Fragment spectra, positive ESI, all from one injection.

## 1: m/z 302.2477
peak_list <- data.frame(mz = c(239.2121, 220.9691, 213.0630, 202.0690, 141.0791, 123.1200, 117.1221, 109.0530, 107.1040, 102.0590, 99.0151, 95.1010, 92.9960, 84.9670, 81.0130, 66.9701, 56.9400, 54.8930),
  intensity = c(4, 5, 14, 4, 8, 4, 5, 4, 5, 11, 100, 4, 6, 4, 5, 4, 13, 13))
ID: Best ion formula, uncertain: C20H32NO+. Some main peaks are unassigned, so the spectrum may be mixed. Retention time: 41 s.

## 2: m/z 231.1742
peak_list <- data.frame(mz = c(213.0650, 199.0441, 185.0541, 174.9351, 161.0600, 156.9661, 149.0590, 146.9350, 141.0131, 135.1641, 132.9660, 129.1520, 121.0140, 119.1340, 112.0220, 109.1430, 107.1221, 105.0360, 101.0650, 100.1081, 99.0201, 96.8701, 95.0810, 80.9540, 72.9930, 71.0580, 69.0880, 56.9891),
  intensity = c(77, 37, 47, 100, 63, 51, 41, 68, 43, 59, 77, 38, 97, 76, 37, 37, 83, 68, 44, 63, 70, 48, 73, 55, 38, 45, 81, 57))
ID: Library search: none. No formula scored well. Retention time: 41 s.

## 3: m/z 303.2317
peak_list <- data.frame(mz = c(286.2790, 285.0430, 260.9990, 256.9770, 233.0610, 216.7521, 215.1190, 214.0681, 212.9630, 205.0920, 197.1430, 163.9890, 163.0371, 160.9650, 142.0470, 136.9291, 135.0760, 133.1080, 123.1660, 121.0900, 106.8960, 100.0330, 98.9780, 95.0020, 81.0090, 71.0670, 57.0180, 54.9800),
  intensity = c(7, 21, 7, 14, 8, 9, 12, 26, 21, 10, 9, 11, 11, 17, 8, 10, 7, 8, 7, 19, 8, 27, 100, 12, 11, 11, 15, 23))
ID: Best ion formula, uncertain: C20H31O2+. Some main peaks are unassigned, so the spectrum may be mixed. Retention time: 41 s.

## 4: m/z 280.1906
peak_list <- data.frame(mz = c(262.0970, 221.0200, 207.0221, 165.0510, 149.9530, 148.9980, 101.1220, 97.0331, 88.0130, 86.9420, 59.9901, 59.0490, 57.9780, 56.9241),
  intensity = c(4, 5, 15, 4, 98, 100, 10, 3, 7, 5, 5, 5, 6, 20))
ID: Best ion formula, uncertain: C16H26NO3+. Some main peaks are unassigned, so the spectrum may be mixed. Retention time: 41 s.

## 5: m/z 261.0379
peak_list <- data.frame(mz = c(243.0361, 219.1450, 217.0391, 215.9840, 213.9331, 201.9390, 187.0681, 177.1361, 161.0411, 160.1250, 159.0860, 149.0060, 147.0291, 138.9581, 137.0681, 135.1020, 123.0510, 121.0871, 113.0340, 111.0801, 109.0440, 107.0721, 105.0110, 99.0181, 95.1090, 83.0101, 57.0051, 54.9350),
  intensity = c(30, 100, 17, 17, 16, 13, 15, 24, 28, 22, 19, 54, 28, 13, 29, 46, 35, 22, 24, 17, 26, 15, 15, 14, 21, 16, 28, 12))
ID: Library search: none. No formula scored well. Retention time: 42 s.

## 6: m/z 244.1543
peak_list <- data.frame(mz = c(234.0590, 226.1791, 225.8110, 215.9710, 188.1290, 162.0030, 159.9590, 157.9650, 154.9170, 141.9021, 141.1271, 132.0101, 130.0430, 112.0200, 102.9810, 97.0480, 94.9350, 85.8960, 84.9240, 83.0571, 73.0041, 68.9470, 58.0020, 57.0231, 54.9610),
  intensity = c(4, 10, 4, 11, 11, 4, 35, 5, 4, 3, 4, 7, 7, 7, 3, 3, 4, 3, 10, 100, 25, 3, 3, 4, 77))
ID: Best ion formula, uncertain: C12H22NO4+. Some main peaks are unassigned, so the spectrum may be mixed. Retention time: 42 s.

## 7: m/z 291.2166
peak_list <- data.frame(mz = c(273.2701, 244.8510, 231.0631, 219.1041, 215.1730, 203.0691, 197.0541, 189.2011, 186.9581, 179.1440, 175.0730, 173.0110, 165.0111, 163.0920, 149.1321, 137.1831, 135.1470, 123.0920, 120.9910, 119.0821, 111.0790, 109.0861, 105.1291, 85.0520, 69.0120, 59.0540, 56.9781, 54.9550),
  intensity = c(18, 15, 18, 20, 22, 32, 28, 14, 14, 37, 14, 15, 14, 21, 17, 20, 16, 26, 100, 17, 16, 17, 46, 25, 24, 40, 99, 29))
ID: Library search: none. No formula scored well. Retention time: 42 s.

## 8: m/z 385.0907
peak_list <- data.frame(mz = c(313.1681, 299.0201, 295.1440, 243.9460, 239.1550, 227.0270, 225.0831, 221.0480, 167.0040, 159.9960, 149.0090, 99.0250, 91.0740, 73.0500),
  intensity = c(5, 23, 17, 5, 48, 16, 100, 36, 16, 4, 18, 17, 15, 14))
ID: Likely siloxane background ion. This scan alone may not settle the call. Estimated probability 0.93. Retention time: 42 s.

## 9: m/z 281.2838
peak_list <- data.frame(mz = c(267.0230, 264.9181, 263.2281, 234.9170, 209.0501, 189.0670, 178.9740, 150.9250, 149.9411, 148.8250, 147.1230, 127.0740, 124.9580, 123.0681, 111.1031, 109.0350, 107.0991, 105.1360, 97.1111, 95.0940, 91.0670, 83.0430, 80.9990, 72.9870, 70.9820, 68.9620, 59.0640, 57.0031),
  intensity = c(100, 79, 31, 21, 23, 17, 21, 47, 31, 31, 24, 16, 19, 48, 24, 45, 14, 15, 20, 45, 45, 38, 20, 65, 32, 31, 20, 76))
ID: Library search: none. No formula scored well. Retention time: 42 s.

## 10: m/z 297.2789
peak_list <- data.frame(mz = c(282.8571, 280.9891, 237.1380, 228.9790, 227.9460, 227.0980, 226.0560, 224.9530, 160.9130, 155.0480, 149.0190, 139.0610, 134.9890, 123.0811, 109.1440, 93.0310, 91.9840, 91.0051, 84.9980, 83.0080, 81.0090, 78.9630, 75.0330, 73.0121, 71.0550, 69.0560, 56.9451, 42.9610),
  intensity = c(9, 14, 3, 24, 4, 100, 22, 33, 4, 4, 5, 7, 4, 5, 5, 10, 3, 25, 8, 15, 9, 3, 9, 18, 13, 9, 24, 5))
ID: Best ion formula, uncertain: C19H37O2+. Some main peaks are unassigned, so the spectrum may be mixed. Retention time: 42 s.

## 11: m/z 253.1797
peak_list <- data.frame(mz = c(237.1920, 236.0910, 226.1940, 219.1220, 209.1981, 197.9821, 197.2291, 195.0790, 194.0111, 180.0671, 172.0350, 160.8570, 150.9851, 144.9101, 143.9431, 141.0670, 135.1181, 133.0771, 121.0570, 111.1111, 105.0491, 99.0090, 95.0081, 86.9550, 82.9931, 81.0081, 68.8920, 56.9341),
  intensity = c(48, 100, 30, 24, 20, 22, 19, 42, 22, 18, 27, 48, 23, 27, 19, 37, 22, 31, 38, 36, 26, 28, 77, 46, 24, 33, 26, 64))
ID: Best ion formula, uncertain: C15H25O3+. Some main peaks are unassigned, so the spectrum may be mixed. Retention time: 42 s.

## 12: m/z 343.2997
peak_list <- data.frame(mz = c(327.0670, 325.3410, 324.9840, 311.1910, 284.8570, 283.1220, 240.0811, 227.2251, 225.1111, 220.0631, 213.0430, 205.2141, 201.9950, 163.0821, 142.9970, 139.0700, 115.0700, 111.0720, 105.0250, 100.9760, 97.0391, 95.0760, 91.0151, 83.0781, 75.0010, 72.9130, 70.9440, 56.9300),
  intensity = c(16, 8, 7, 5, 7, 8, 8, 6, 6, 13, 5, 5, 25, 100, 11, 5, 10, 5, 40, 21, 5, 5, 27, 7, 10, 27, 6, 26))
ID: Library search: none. No formula scored well. Retention time: 42 s.

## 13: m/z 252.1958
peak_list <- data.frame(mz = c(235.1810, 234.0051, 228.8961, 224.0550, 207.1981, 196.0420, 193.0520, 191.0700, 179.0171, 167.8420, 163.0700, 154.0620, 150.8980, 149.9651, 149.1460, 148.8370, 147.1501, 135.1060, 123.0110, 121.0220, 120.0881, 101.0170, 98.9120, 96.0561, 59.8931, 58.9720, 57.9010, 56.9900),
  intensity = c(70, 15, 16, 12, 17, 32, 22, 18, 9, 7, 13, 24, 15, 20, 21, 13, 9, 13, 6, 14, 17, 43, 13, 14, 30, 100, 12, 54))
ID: Best ion formula, uncertain: C15H26NO2+. Some main peaks are unassigned, so the spectrum may be mixed. Retention time: 43 s.

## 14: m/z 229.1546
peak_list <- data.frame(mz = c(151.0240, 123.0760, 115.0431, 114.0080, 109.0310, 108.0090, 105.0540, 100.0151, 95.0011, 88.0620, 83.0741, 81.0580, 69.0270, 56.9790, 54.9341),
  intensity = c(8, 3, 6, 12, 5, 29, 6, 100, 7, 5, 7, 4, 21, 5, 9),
  annotation = c(NA, NA, NA, NA, NA, NA, "C4H9O3+", NA, NA, NA, NA, NA, NA, NA, NA))
ID: Best ion formula, uncertain: C11H21N2O3+. This scan alone may not settle the call. Estimated probability 0.79. Retention time: 43 s.

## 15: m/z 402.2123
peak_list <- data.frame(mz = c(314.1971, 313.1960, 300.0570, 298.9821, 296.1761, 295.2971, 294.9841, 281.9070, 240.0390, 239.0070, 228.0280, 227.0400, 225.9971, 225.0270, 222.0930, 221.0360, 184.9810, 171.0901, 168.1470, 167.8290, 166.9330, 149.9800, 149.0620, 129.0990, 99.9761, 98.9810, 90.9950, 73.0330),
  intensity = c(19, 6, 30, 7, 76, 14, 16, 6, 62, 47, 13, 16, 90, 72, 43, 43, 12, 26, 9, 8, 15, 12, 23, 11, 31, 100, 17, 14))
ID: Likely siloxane background ion. This scan alone may not settle the call. Estimated probability 0.93. Retention time: 43 s.

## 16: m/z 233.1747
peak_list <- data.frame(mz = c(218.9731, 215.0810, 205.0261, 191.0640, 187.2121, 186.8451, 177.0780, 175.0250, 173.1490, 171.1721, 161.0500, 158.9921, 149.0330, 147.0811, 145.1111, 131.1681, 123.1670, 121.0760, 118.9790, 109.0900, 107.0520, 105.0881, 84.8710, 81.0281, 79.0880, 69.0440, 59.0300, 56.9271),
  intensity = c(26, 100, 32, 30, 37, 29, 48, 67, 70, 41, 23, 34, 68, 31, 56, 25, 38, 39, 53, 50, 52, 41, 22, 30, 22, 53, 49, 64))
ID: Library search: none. No formula scored well. Retention time: 43 s.

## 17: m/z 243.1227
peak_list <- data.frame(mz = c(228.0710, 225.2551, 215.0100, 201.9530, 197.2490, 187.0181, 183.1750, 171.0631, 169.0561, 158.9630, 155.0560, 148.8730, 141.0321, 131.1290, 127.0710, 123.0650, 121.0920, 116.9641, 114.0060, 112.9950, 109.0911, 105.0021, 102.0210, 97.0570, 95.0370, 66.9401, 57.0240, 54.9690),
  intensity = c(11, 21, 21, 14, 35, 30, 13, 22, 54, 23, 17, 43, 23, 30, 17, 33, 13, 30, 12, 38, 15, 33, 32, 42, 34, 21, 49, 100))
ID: Best ion formula, uncertain: C12H19O5+. Another ion of the same compound would help confirm this. Some main peaks are unassigned, so the spectrum may be mixed. Retention time: 43 s.

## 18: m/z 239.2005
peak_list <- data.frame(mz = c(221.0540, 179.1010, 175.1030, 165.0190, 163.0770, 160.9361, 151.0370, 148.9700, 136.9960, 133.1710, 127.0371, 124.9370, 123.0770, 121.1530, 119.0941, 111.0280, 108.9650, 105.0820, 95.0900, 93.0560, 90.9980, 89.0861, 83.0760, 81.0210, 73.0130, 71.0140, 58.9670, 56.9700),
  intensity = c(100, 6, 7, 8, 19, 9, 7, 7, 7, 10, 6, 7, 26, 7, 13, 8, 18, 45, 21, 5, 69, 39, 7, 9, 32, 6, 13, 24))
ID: Best ion formula, uncertain: C15H27O2+. Some main peaks are unassigned, so the spectrum may be mixed. Retention time: 43 s.

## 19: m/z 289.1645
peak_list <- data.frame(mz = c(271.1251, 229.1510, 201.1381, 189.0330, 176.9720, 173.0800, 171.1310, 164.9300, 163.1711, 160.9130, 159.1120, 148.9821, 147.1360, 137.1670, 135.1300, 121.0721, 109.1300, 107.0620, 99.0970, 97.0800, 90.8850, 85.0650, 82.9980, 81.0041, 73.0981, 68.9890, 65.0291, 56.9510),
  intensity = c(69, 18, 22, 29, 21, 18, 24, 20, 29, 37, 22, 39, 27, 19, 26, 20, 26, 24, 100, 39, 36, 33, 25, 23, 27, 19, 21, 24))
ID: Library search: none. No formula scored well. Retention time: 43 s.

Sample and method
Species: Homo sapiens
Acquired on: Orbitrap Eclipse
Study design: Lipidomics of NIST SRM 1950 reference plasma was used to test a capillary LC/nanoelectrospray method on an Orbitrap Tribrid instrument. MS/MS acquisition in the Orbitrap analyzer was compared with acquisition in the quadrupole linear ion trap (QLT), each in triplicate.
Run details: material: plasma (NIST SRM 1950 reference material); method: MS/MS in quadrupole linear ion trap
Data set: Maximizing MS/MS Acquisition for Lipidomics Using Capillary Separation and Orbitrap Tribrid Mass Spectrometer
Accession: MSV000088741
